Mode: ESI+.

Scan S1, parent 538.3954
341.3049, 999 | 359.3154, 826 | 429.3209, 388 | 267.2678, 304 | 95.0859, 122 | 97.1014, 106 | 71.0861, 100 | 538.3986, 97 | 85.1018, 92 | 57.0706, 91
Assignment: Probably MGMG 18:0, C27H52O9, as [M+NH4]+. Retention 1140 s.
Peak formulas, by exact mass: m/z 57.0706 C4H9+; m/z 71.0861 C5H11+; m/z 85.1018 C6H13+; m/z 95.0859 C7H11+; m/z 97.1014 C7H13+; m/z 267.2678 C18H35O+; m/z 341.3049 C21H41O3+; m/z 359.3154 C21H43O4+; m/z 429.3209 C24H45O6+; m/z 538.3986 precursor

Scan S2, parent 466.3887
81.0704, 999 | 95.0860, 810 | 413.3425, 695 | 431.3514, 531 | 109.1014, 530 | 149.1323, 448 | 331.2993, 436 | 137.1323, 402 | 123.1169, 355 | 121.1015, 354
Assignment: Tentative composition C28H52NO4+. Retention 1133 s.
Peak formulas, by exact mass: m/z 81.0704 C6H9+; m/z 95.0860 C7H11+; m/z 109.1014 C8H13+; m/z 121.1015 C9H13+; m/z 123.1169 C9H15+; m/z 137.1323 C10H17+; m/z 149.1323 C11H17+; m/z 331.2993 C23H39O+; m/z 413.3425 C28H45O2+ loss of 2 H2O + NH3; m/z 431.3514 C28H47O3+ loss of H2O + NH3

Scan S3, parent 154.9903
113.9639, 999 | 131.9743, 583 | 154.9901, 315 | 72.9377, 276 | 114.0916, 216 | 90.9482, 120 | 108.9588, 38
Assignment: Likely inorganic or metal-containing ion. Retention 1148 s.

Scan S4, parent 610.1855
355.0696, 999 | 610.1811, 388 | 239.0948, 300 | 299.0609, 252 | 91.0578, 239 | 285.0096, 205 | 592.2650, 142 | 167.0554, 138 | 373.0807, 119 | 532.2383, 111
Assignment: Likely siloxane background ion. Retention 1142 s.

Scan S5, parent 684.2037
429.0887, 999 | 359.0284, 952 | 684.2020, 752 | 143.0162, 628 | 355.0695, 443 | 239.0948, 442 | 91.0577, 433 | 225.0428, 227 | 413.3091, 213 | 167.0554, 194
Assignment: Likely siloxane background ion. Retention 1179 s.

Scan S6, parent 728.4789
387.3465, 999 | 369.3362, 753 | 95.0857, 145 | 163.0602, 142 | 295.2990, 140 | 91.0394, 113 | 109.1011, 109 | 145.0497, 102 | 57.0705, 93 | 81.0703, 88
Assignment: Candidate ion formulas, none certain: C35H70NO14+ (89% of fragment height). If right, neutral C35H66O14, [M+NH4]+. Assuming C35H70NO14+: assigned ions: 387.3465 C23H47O4+, 369.3362 C23H45O3+, 295.2990 C20H39O+, 163.0602 C6H11O5+, 145.0497 C6H9O4+, 109.1011 C8H13+, 95.0857 C7H11+, 91.0394 C3H7O3+, 81.0703 C6H9+, 57.0705 C4H9+. Retention 1170 s.

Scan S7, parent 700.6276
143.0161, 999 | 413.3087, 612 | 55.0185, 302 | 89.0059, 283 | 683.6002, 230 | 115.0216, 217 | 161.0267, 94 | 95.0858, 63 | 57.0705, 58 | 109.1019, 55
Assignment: Tentative composition C42H86NO4S+. Retention 1154 s.
Peak formulas, by exact mass: m/z 55.0185 C3H3O+; m/z 57.0705 C4H9+; m/z 89.0059 C3H5OS+; m/z 95.0858 C7H11+; m/z 109.1019 C8H13+; m/z 115.0216 C5H7OS+; m/z 143.0161 C6H7O2S+; m/z 161.0267 C6H9O3S+; m/z 683.6002 C42H83O4S+ loss of NH3
Structure candidates for C42H82O4S [M+NH4]+, most likely first: 0.30 octadecyl 3-(3-octadecoxy-3-oxopropyl)sulfanylpropanoate, CCCCCCCCCCCCCCCCCCOC(=O)CCSCCC(=O)OCCCCCCCCCCCCCCCCCC; 0.12 CC(C)CCCCCCCCCCCCCCCOC(=O)CCSCCC(=O)OCCCCCCCCCCCCCCCC(C)C; 0.06 CCCCCCCCC(CCCCCCCC)COC(=O)CCSCCC(=O)OCC(CCCCCCCC)CCCCCCCC; 0.52 other

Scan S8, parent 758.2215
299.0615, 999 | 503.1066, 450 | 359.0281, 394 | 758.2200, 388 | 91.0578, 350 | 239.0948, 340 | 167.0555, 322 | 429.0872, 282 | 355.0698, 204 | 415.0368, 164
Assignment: Likely siloxane background ion. Retention 1146 s.

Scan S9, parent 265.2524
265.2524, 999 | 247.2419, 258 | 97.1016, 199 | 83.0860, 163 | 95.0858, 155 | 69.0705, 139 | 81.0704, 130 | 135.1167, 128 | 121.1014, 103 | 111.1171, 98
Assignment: Ion formula C18H33O+; adduct and structure open. Likely class: Fatty Acyls. Retention 1148 s.
Peak formulas, by exact mass: m/z 69.0705 C5H9+; m/z 81.0704 C6H9+; m/z 83.0860 C6H11+; m/z 95.0858 C7H11+; m/z 97.1016 C7H13+; m/z 111.1171 C8H15+; m/z 121.1014 C9H13+; m/z 135.1167 C10H15+; m/z 247.2419 C18H31+ loss of H2O; m/z 265.2524 precursor

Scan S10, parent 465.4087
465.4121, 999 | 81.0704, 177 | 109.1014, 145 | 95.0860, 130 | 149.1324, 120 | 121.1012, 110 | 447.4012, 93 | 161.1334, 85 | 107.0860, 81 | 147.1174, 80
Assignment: Candidate ion formulas, none certain: C33H53O+ (54% of fragment height). Assuming C33H53O+: peaks explained: 161.1334 C12H17+, 149.1324 C11H17+, 147.1174 C11H15+, 121.1012 C9H13+, 109.1014 C8H13+, 107.0860 C8H11+, 95.0860 C7H11+, 81.0704 C6H9+. Retention 1138 s.

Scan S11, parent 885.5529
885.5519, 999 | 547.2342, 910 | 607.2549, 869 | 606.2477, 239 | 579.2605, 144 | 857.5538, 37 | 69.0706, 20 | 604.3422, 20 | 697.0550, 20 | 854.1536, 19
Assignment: [M+H]+ of C55H72N4O6; a weak lead is Pheophytin-b, C=Cc1c(C)c2cc3nc(c4c5[nH]c(cc6nc(cc1[nH]2)C(C=O)=C6CC)c(C)c5C(=O)C4C(=O)OC)C(CCC(=O)OCC=C(C)CCCC(C)CCCC(C)CCCC(C)C)C3C or something close to it. Likely class: Tetrapyrroles and derivatives. Retention 1173 s.
Peak formulas, by exact mass: m/z 547.2342 C33H31N4O4+; m/z 579.2605 C34H35N4O5+; m/z 606.2477 C35H34N4O6+•; m/z 607.2549 C35H35N4O6+; m/z 885.5519 precursor
Structure candidates for C55H72N4O6 [M+H]+, most likely first: 0.66 Pheophytin-b, C=Cc1c(C)c2cc3nc(c4c5[nH]c(cc6nc(cc1[nH]2)C(C=O)=C6CC)c(C)c5C(=O)C4C(=O)OC)C(CCC(=O)OCC=C(C)CCCC(C)CCCC(C)CCCC(C)C)C3C; 0.34 other

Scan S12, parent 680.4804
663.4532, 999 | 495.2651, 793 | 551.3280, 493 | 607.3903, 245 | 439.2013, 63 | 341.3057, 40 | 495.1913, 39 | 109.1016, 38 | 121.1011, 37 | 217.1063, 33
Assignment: [M+NH4]+ of C42H63O4P, probably Tris(2,4-di-tert-butylphenyl)phosphate, CC(C)(C)c1ccc(OP(=O)(Oc2ccc(C(C)(C)C)cc2C(C)(C)C)Oc2ccc(C(C)(C)C)cc2C(C)(C)C)c(C(C)(C)C)c1. Likely class: Organic phosphoric acids and derivatives. Retention 1161 s.
Peak formulas, by exact mass: m/z 495.2651 C30H40O4P+; m/z 551.3280 C34H48O4P+; m/z 607.3903 C38H56O4P+ loss of C4H11N; m/z 663.4532 C42H64O4P+ loss of NH3
Structure candidates for C42H63O4P [M+NH4]+, most likely first: 0.72 Tris(2,4-di-tert-butylphenyl)phosphate, CC(C)(C)c1ccc(OP(=O)(Oc2ccc(C(C)(C)C)cc2C(C)(C)C)Oc2ccc(C(C)(C)C)cc2C(C)(C)C)c(C(C)(C)C)c1; 0.04 tris(3,5-ditert-butylphenyl) phosphate, CC(C)(C)c1cc(OP(=O)(Oc2cc(C(C)(C)C)cc(C(C)(C)C)c2)Oc2cc(C(C)(C)C)cc(C(C)(C)C)c2)cc(C(C)(C)C)c1; 0.24 other

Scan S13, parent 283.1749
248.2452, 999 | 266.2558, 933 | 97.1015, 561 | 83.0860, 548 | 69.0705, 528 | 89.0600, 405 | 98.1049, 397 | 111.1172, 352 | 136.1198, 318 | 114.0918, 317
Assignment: Ion formula C12H27O7+; adduct and structure open. A better scan would help confirm this. Retention 1146 s.
Peak formulas, by exact mass: m/z 69.0705 C5H9+; m/z 83.0860 C6H11+; m/z 89.0600 C4H9O2+; m/z 97.1015 C7H13+; m/z 111.1172 C8H15+

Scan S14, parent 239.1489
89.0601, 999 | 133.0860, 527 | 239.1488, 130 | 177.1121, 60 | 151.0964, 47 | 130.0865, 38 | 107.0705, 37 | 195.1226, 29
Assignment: [M+H]+ of C10H22O6, probably pentaethylene glycol, OCCOCCOCCOCCOCCO. Likely class: Organooxygen compounds. Retention 1157 s.
Peak formulas, by exact mass: m/z 89.0601 C4H9O2+ (piece *CCOCCO); m/z 133.0860 C6H13O3+ (piece *CCOCCOCCO); m/z 151.0964 C6H15O4+ (piece *OCCOCCOCCO); m/z 177.1121 C8H17O4+ (piece *CCOCCOCCOCCO); m/z 239.1488 precursor
Structure candidates for C10H22O6 [M+H]+, most likely first: 0.90 pentaethylene glycol, OCCOCCOCCOCCOCCO; 0.10 other

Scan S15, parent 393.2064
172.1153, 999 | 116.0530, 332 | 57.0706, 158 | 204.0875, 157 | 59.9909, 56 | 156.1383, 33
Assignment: C18H37N2OS3+; most likely C18H36N2OS3 as [M+H]+. No structure assigned. Retention 1180 s.
Peak formulas, by exact mass: m/z 57.0706 C4H9+; m/z 59.9909 CH2NS+; m/z 116.0530 C5H10NS+; m/z 172.1153 C9H18NS+; m/z 204.0875 C9H18NS2+
Structure candidates for C18H36N2OS3 [M+H]+, most likely first: 0.16 CCCCN(CCCC)C(=O)SSC(=S)N(CCCC)CCCC (in silico); 0.03 CCCCN(CCCC)C(=S)S(=O)C(=S)N(CCCC)CCCC (in silico); 0.81 other

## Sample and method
Species: Solanum
Acquired on: Q Exactive Plus
Preparation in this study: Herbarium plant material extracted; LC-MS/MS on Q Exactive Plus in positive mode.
Study design: Herbarium leaf specimens from 15 Solanum species were profiled by untargeted LC-MS/MS. The design is a survey of species chemistry, with no treatment groups.
Material: herbarium plant specimen
Method: positive mode, Q Exactive Plus
Data set: RFA Herbarium Solanum samples 2018
